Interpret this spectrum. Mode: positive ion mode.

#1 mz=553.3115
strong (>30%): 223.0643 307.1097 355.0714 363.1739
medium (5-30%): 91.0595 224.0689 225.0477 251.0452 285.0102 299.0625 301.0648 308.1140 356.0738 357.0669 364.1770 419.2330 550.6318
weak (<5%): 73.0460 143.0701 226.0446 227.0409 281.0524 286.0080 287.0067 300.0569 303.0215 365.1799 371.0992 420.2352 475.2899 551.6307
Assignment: Reads as siloxane background ion. A better scan would help confirm this. RT 6.1 min.

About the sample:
Acquired on: impact HD
Study design: Stability test of a mixture of 33 dietary reference standards analysed by LC-MS/MS in positive mode. Runs include standard mixture samples, blanks, internal standard and QC runs.
Run type: pooled QC
Title: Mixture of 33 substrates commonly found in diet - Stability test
Keywords: chemical standards, food compounds
